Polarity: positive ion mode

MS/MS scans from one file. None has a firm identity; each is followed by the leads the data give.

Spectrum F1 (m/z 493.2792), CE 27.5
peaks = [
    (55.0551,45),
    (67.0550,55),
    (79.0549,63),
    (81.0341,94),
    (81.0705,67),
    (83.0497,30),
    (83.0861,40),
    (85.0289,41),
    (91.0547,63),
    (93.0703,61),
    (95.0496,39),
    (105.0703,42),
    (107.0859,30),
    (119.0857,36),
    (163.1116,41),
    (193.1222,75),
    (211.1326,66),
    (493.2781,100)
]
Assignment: Tentative composition C27H41O8+.
Assigned peaks: m/z 55.0551 C4H7+; m/z 67.0550 C5H7+; m/z 79.0549 C6H7+; m/z 81.0341 C5H5O+; m/z 81.0705 C6H9+; m/z 83.0497 C5H7O+; m/z 83.0861 C6H11+; m/z 85.0289 C4H5O2+; m/z 91.0547 C7H7+; m/z 93.0703 C7H9+; m/z 95.0496 C6H7O+; m/z 105.0703 C8H9+; m/z 107.0859 C8H11+; m/z 119.0857 C9H11+; m/z 163.1116 C11H15O+; m/z 193.1222 C12H17O2+; m/z 211.1326 C12H19O3+; m/z 493.2781 precursor

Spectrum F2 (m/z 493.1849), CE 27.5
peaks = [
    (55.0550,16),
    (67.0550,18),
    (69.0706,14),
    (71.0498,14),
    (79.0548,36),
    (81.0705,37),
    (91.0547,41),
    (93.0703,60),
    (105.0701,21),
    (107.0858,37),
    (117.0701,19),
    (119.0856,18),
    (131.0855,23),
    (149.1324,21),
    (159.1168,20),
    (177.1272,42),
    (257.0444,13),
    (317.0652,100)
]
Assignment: Tentative formulas, best first: C28H29O8+ 0.64. Under C28H29O8+: fragment formulas: 317.0652 C16H13O7+, 257.0444 C14H9O5+, 177.1272 C12H17O+, 159.1168 C12H15+, 149.1324 C11H17+, 131.0855 C10H11+, 119.0856 C9H11+, 117.0701 C9H9+, 107.0858 C8H11+, 105.0701 C8H9+, 93.0703 C7H9+, 91.0547 C7H7+, 81.0705 C6H9+, 79.0548 C6H7+, 71.0498 C4H7O+, 69.0706 C5H9+, 67.0550 C5H7+, 55.0550 C4H7+. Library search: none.

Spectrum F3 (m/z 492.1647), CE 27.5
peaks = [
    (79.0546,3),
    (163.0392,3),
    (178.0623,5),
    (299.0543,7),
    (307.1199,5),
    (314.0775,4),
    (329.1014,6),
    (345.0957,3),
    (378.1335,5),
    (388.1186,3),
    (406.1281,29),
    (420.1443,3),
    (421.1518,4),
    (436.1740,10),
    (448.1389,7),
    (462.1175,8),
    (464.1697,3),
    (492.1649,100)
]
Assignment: Tentative composition C27H26NO8+.
Assigned peaks: m/z 79.0546 C6H7+; m/z 163.0392 C9H7O3+; m/z 178.0623 C10H10O3+•; m/z 299.0543 C16H11O6+; m/z 307.1199 C19H17NO3+•; m/z 314.0775 C17H14O6+•; m/z 329.1014 C18H17O6+; m/z 345.0957 C18H17O7+; m/z 378.1335 C22H20NO5+; m/z 388.1186 C23H18NO5+; m/z 406.1281 C23H20NO6+ loss of C4H6O2; m/z 420.1443 C24H22NO6+ loss of C3H4O2; m/z 421.1518 C24H23NO6+•; m/z 436.1740 C25H26NO6+ loss of C2O2; m/z 448.1389 C25H22NO7+ loss of C2H4O; m/z 462.1175 C25H20NO8+ loss of C2H6; m/z 464.1697 C26H26NO7+ loss of CO; m/z 492.1649 precursor

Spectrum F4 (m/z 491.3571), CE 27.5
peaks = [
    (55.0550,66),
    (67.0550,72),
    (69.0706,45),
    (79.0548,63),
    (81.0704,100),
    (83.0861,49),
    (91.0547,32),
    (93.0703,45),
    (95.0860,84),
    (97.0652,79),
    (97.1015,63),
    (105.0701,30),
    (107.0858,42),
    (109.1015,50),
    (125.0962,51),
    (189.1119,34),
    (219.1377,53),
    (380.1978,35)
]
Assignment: Tentative formulas, best first: C26H51O8+ 0.68. If right, neutral C26H50O8, [M+H]+. Under C26H51O8+: fragments: 219.1377 C14H19O2+, 189.1119 C9H17O4+, 125.0962 C8H13O+, 109.1015 C8H13+, 107.0858 C8H11+, 105.0701 C8H9+, 97.1015 C7H13+, 97.0652 C6H9O+, 95.0860 C7H11+, 93.0703 C7H9+, 91.0547 C7H7+, 83.0861 C6H11+, 81.0704 C6H9+, 79.0548 C6H7+, 69.0706 C5H9+, 67.0550 C5H7+, 55.0550 C4H7+. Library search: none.

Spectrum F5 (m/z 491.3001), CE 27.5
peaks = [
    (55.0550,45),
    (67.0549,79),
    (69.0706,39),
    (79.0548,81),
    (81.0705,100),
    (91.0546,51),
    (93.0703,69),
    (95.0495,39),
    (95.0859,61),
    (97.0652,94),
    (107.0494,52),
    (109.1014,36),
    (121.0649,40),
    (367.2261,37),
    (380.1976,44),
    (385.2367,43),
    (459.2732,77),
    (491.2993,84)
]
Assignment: Tentative composition C28H43O7+.
Assigned peaks: m/z 55.0550 C4H7+; m/z 67.0549 C5H7+; m/z 69.0706 C5H9+; m/z 79.0548 C6H7+; m/z 81.0705 C6H9+; m/z 91.0546 C7H7+; m/z 93.0703 C7H9+; m/z 95.0495 C6H7O+; m/z 95.0859 C7H11+; m/z 97.0652 C6H9O+; m/z 107.0494 C7H7O+; m/z 109.1014 C8H13+; m/z 121.0649 C8H9O+; m/z 385.2367 C24H33O4+; m/z 459.2732 C27H39O6+ loss of CH4O; m/z 491.2993 precursor

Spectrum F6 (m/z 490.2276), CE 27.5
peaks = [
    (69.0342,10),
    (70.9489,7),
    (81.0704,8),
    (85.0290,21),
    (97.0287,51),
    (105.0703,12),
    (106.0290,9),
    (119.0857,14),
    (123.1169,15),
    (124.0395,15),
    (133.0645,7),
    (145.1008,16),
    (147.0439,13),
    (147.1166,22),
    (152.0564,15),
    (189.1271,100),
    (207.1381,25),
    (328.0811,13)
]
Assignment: C22H36NO11+; most likely C22H32O11 as [M+NH4]+. No structure assigned.
Assigned peaks: m/z 69.0342 C4H5O+; m/z 81.0704 C6H9+; m/z 85.0290 C4H5O2+; m/z 97.0287 C5H5O2+; m/z 105.0703 C8H9+; m/z 119.0857 C9H11+; m/z 123.1169 C9H15+; m/z 133.0645 C9H9O+; m/z 145.1008 C11H13+; m/z 147.0439 C9H7O2+; m/z 147.1166 C11H15+; m/z 189.1271 C13H17O+; m/z 207.1381 C13H19O2+

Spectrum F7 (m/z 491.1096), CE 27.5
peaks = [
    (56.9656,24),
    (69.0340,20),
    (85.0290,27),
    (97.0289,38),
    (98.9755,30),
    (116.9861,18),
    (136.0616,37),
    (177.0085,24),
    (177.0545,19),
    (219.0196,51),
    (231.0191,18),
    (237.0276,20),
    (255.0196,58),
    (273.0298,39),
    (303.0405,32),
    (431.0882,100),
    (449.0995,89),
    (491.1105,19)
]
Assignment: Neutral losses: C2H2O to 449.0995, C2H4O2 to 431.0882. By mass alone: 136.0616 C5H6N5+, 97.0289 C5H5O2+, 69.0340 C4H5O+. Possible markers: 136.0616 (protonated adenine). No formula scored well. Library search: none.

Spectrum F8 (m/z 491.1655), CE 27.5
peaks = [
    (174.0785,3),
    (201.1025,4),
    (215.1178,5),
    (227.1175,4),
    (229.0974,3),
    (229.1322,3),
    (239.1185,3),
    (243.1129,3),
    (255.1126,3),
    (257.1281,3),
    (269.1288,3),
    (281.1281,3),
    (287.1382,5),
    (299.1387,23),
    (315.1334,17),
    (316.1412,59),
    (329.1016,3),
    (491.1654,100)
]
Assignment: Reads as metal adduct ion.

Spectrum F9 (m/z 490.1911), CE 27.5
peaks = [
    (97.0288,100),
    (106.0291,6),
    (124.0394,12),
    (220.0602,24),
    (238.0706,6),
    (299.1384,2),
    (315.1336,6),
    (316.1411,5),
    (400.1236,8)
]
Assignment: C21H32NO12+; most likely C21H31NO12 as [M+H]+. No structure assigned.
Assigned peaks: m/z 97.0288 C5H5O2+; m/z 106.0291 C6H4NO+; m/z 124.0394 C6H6NO2+; m/z 220.0602 C11H10NO4+; m/z 238.0706 C11H12NO5+; m/z 400.1236 C17H22NO10+ loss of C4H10O2

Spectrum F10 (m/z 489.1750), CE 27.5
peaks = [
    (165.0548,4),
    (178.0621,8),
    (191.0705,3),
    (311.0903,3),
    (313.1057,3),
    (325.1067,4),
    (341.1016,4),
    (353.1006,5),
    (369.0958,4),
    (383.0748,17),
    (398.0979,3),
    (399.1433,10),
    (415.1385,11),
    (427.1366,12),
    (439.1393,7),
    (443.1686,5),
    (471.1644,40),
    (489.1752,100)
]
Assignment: C25H29O10+; most likely C25H28O10 as [M+H]+. No structure assigned.
Assigned peaks: m/z 165.0548 C9H9O3+; m/z 178.0621 C10H10O3+•; m/z 191.0705 C11H11O3+; m/z 311.0903 C18H15O5+; m/z 325.1067 C19H17O5+; m/z 341.1016 C19H17O6+; m/z 353.1006 C20H17O6+; m/z 369.0958 C20H17O7+; m/z 399.1433 C22H23O7+ loss of C3H6O3; m/z 415.1385 C22H23O8+ loss of C3H6O2; m/z 439.1393 C24H23O8+ loss of CH6O2; m/z 443.1686 C24H27O8+ loss of CH2O2; m/z 471.1644 C25H27O9+ loss of H2O; m/z 489.1752 precursor

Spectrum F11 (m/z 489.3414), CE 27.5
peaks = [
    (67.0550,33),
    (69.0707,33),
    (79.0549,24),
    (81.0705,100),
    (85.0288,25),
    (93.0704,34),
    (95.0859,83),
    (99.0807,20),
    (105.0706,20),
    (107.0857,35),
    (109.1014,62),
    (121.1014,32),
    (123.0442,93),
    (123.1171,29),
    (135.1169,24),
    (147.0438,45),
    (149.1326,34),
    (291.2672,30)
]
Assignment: C26H49O8+; most likely C26H48O8 as [M+H]+. No structure assigned.
Assigned peaks: m/z 67.0550 C5H7+; m/z 69.0707 C5H9+; m/z 79.0549 C6H7+; m/z 81.0705 C6H9+; m/z 85.0288 C4H5O2+; m/z 93.0704 C7H9+; m/z 95.0859 C7H11+; m/z 99.0807 C6H11O+; m/z 105.0706 C8H9+; m/z 107.0857 C8H11+; m/z 109.1014 C8H13+; m/z 121.1014 C9H13+; m/z 123.0442 C7H7O2+; m/z 123.1171 C9H15+; m/z 135.1169 C10H15+; m/z 147.0438 C9H7O2+; m/z 149.1326 C11H17+; m/z 291.2672 C20H35O+

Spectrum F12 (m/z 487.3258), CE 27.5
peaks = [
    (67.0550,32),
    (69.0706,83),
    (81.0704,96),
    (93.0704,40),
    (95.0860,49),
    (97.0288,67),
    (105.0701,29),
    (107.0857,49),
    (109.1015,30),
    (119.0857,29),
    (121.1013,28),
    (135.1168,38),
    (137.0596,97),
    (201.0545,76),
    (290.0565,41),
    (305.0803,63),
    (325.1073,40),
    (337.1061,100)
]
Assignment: Tentative composition C26H47O8+.
Assigned peaks: m/z 67.0550 C5H7+; m/z 69.0706 C5H9+; m/z 81.0704 C6H9+; m/z 93.0704 C7H9+; m/z 95.0860 C7H11+; m/z 97.0288 C5H5O2+; m/z 105.0701 C8H9+; m/z 107.0857 C8H11+; m/z 109.1015 C8H13+; m/z 119.0857 C9H11+; m/z 121.1013 C9H13+; m/z 135.1168 C10H15+; m/z 137.0596 C8H9O2+; m/z 201.0545 C12H9O3+

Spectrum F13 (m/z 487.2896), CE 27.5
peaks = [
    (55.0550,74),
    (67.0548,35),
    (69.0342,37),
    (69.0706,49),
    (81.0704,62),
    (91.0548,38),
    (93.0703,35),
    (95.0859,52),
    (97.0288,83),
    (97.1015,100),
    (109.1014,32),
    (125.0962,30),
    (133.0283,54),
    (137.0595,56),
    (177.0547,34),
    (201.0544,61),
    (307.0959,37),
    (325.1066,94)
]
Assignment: Tentative composition C25H43O9+.
Assigned peaks: m/z 55.0550 C4H7+; m/z 67.0548 C5H7+; m/z 69.0342 C4H5O+; m/z 69.0706 C5H9+; m/z 81.0704 C6H9+; m/z 91.0548 C7H7+; m/z 93.0703 C7H9+; m/z 95.0859 C7H11+; m/z 97.0288 C5H5O2+; m/z 97.1015 C7H13+; m/z 109.1014 C8H13+; m/z 125.0962 C8H13O+; m/z 133.0283 C8H5O2+; m/z 137.0595 C8H9O2+; m/z 177.0547 C10H9O3+; m/z 201.0544 C12H9O3+

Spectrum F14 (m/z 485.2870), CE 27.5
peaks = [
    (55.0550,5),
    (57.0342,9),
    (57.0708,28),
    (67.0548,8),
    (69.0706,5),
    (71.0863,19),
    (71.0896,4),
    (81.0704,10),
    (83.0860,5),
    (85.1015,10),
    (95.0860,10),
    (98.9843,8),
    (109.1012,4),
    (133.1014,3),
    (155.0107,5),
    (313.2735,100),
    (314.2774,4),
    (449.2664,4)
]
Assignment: A weak lead: LPG 16:0, C22H45O9P, [M+H]+.
Assigned peaks: m/z 55.0550 C4H7+; m/z 57.0342 C3H5O+; m/z 57.0708 C4H9+; m/z 67.0548 C5H7+; m/z 69.0706 C5H9+; m/z 71.0863 C5H11+; m/z 81.0704 C6H9+; m/z 83.0860 C6H11+; m/z 85.1015 C6H13+; m/z 95.0860 C7H11+; m/z 98.9843 H4O4P+; m/z 109.1012 C8H13+; m/z 155.0107 C3H8O5P+; m/z 313.2735 C19H37O3+

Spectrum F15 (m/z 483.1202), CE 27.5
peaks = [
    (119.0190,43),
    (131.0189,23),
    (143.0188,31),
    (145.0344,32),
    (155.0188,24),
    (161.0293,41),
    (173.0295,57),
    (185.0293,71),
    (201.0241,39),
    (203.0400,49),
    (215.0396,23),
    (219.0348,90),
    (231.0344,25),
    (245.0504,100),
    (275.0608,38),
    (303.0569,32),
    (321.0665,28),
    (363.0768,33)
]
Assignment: Neutral losses: C6H12O6 to 303.0569. Tentative formulas, best first: C18H24N2NaO12+ 0.12. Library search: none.

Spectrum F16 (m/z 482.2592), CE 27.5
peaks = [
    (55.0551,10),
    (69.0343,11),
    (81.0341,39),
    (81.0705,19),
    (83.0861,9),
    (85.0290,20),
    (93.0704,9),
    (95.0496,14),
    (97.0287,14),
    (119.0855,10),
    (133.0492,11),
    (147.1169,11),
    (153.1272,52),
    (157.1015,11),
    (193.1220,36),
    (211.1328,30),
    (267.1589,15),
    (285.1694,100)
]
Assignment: C21H40NO11+; most likely C21H36O11 as [M+NH4]+. No structure assigned.
Assigned peaks: m/z 55.0551 C4H7+; m/z 69.0343 C4H5O+; m/z 81.0341 C5H5O+; m/z 81.0705 C6H9+; m/z 83.0861 C6H11+; m/z 85.0290 C4H5O2+; m/z 93.0704 C7H9+; m/z 95.0496 C6H7O+; m/z 97.0287 C5H5O2+; m/z 119.0855 C9H11+; m/z 133.0492 C5H9O4+; m/z 147.1169 C11H15+; m/z 153.1272 C10H17O+; m/z 157.1015 C12H13+; m/z 193.1220 C12H17O2+; m/z 211.1328 C12H19O3+; m/z 285.1694 C15H25O5+

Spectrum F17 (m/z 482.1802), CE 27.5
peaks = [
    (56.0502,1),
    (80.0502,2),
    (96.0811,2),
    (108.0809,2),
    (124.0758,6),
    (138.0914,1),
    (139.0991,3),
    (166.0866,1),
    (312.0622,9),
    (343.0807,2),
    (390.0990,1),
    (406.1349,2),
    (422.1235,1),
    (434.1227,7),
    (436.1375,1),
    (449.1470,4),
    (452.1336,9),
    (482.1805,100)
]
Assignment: Neutral losses: C2H6O to 436.1375. By mass alone: 166.0866 C9H12NO2+, 138.0914 C8H12NO+, 124.0758 C7H10NO+, 108.0809 C7H10N+, 96.0811 C6H10N+. No formula scored well. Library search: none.

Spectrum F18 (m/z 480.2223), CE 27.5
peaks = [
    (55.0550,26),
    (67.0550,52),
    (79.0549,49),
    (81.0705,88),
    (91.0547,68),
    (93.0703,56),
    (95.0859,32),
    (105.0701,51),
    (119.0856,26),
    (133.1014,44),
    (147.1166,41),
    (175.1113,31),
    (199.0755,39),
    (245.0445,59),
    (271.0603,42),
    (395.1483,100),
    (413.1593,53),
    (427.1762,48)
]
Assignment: Tentative composition C24H34NO9+.
Assigned peaks: m/z 55.0550 C4H7+; m/z 67.0550 C5H7+; m/z 79.0549 C6H7+; m/z 81.0705 C6H9+; m/z 91.0547 C7H7+; m/z 93.0703 C7H9+; m/z 95.0859 C7H11+; m/z 105.0701 C8H9+; m/z 119.0856 C9H11+; m/z 133.1014 C10H13+; m/z 147.1166 C11H15+; m/z 175.1113 C12H15O+; m/z 199.0755 C13H11O2+; m/z 245.0445 C13H9O5+; m/z 395.1483 C23H23O6+ loss of CH11NO3; m/z 413.1593 C23H25O7+ loss of CH9NO2; m/z 427.1762 C24H27O7+ loss of 2 H2O + NH3

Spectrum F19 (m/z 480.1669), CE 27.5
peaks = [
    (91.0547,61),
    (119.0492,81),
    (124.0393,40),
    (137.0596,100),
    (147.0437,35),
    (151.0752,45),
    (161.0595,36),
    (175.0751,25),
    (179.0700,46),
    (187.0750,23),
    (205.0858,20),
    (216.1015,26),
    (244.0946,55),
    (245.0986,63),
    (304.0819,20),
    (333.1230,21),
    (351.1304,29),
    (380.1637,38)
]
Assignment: By mass alone: 124.0393 C6H6NO2+, 91.0547 C7H7+. Possible markers: 91.0547 (benzyl or tropylium). Tentative formulas, best first: C23H30NO8S+ 0.15. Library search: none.

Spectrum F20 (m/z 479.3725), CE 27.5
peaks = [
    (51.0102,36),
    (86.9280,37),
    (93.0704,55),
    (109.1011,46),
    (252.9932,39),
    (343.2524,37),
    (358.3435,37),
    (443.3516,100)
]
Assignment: Tentative composition C29H51O5+.
Assigned peaks: m/z 93.0704 C7H9+; m/z 109.1011 C8H13+; m/z 443.3516 C29H47O3+ loss of 2 H2O
Candidates for C29H50O5 [M+H]+, with the chance of each: Homocastasterone, CCC(C(C)C)C(O)C(O)C(C)C1CCC2C3CC(=O)C4CC(O)C(O)CC4(C)C3CCC12C (0.46); CCC(C(C)C)C(O)C(O)C(C)C1CCC2C3CC(=O)C4(O)CC(O)CCC4(C)C3CCC12C (0.05); none of these (0.49)

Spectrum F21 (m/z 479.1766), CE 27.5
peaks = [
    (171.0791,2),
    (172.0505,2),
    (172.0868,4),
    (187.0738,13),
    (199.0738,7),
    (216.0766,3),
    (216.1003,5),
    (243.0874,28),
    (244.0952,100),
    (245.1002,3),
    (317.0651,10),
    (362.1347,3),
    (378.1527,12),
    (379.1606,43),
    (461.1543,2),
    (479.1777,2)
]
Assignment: Tentative composition C21H27N4O9+.
Assigned peaks: m/z 187.0738 C10H9N3O+•; m/z 243.0874 C12H11N4O2+; m/z 244.0952 C12H12N4O2+•; m/z 317.0651 C16H13O7+; m/z 378.1527 C17H22N4O6+•; m/z 379.1606 C17H23N4O6+; m/z 479.1777 precursor

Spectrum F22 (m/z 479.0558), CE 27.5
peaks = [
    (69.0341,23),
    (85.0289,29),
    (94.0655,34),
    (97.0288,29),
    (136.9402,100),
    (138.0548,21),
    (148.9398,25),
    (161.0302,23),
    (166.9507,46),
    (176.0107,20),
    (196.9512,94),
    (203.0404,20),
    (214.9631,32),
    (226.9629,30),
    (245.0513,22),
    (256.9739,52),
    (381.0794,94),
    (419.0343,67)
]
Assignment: Neutral losses: C2H4O2 to 419.0343, H3PO4 to 381.0794. By mass alone: 138.0548 C7H8NO2+, 97.0288 C5H5O2+, 94.0655 C6H8N+, 85.0289 C4H5O2+. No formula scored well. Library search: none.

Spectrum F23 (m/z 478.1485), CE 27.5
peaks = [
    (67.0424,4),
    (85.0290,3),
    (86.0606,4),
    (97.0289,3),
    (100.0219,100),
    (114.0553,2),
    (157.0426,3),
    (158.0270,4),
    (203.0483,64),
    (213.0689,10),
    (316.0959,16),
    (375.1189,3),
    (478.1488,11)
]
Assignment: Neutral losses: C6H10O5 to 316.0959. Tentative formulas, best first: C18H28N3O10S+ 0.60. Under C18H28N3O10S+: fragments: 316.0959 C12H18N3O5S+, 100.0219 C4H6NS+. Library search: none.

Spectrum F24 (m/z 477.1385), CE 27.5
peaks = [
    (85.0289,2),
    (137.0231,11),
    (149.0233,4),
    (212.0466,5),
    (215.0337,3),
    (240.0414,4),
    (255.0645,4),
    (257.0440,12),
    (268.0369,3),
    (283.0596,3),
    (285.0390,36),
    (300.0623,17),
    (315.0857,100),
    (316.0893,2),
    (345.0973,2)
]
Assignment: Tentatively COc1ccc(-c2coc3cc(OC4OC(CO)C(O)C(O)C4O)c(OC)cc3c2=O)cc1O or a related isomer (C23H24O11, [M+H]+).
Assigned peaks: m/z 137.0231 C7H5O3+; m/z 257.0440 C14H9O5+; m/z 285.0390 C15H9O6+; m/z 300.0623 C16H12O6+•; m/z 315.0857 C17H15O6+

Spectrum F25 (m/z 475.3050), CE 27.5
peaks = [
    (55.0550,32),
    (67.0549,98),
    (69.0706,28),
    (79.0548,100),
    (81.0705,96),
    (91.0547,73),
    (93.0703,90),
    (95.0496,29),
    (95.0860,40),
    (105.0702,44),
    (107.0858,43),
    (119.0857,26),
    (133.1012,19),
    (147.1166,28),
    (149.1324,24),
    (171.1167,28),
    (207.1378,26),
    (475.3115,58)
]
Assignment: By mass alone: 171.1167 C13H15+, 149.1324 C11H17+, 147.1166 C11H15+, 133.1012 C10H13+, 119.0857 C9H11+, 107.0858 C8H11+, 105.0702 C8H9+, 95.0860 C7H11+, 95.0496 C6H7O+, 93.0703 C7H9+, 91.0547 C7H7+. Possible markers: 91.0547 (benzyl or tropylium). No formula scored well. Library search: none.
